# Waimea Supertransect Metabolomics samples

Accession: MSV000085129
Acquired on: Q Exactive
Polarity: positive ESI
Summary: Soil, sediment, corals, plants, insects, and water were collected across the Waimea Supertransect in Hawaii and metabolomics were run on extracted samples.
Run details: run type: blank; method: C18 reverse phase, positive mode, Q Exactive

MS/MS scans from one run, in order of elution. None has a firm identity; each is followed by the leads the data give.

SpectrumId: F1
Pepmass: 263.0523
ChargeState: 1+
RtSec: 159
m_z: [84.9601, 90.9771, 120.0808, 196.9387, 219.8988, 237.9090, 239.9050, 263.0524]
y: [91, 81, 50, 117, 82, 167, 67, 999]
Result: Likely inorganic or metal-containing ion.

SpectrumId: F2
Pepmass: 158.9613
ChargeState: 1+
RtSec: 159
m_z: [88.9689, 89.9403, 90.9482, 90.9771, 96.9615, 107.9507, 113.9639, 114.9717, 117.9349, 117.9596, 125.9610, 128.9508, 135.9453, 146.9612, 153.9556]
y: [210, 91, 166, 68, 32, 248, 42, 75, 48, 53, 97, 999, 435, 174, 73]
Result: Likely inorganic or metal-containing ion.

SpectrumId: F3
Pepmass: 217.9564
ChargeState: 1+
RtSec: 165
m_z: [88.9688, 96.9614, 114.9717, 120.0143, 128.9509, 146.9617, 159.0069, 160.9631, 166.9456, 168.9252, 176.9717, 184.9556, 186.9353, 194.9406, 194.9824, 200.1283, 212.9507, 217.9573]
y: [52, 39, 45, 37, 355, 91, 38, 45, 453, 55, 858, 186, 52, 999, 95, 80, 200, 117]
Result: Likely inorganic or metal-containing ion.

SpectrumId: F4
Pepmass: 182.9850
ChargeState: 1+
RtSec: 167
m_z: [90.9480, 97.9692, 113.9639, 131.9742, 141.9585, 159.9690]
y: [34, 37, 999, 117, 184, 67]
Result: Likely inorganic or metal-containing ion.

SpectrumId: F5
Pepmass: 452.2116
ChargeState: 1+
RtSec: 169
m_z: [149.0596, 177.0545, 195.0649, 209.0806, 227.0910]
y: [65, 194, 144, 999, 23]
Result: Tentatively 7-O-Ethylmorroniside, CCOC1CC2C(C(=O)OC)=COC(OC3OC(CO)C(O)C(O)C3O)C2C(C)O1 or a related isomer (C19H30O11, [M+NH4]+).
Structure candidates for C19H30O11 [M+NH4]+, most likely first: 36% 7-O-Ethylmorroniside, CCOC1CC2C(C(=O)OC)=COC(OC3OC(CO)C(O)C(O)C3O)C2C(C)O1 | 4% Secologanin dimethyl acetal, C=CC1C(OC2OC(CO)C(O)C(O)C2O)OC=C(C(=O)OC)C1CC(OC)OC | 4% CCOC1CC(C)(O)C2C(OC3OC(CO)C(O)C(O)C3O)OC=C(C(=O)OC)C12 (in silico) | 3% CCOC1(C)CC(O)C2C(C(=O)OC)=COC(OC3OC(CO)C(O)C(O)C3O)C21 (in silico) | 53% none of these
Annotated peaks: 149.0596 = C9H9O2+ | 177.0545 = C10H9O3+ | 195.0649 = C10H11O4+ | 209.0806 = C11H13O4+

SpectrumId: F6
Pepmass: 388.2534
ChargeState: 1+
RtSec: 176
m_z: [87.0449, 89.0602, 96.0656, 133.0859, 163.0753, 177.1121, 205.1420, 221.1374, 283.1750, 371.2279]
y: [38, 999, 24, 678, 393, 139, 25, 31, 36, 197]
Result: [M+NH4]+ of C16H34O9, probably Octaethylene glycol, OCCOCCOCCOCCOCCOCCOCCOCCO.
Structure candidates for C16H34O9 [M+NH4]+, most likely first: 88% Octaethylene glycol, OCCOCCOCCOCCOCCOCCOCCOCCO | 12% none of these
Annotated peaks: 89.0602 = C4H9O2+ from *CCOCCO | 133.0859 = C6H13O3+ from *CCOCCOCCO | 163.0753 = C10H11O2+ | 177.1121 = C8H17O4+ from *CCOCCOCCOCCO | 371.2279 = C16H35O9+

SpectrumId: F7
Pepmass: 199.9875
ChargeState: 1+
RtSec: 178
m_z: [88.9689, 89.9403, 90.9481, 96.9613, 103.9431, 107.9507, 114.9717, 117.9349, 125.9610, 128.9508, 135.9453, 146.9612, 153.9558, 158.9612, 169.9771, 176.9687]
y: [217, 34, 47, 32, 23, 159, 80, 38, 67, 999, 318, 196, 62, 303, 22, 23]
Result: Likely inorganic or metal-containing ion.

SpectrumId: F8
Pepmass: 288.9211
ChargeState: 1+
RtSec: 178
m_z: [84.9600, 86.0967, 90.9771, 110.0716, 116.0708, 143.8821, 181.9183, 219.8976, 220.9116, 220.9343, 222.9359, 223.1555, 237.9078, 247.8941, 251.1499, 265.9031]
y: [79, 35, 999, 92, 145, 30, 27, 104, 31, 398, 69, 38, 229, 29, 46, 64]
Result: Likely inorganic or metal-containing ion.
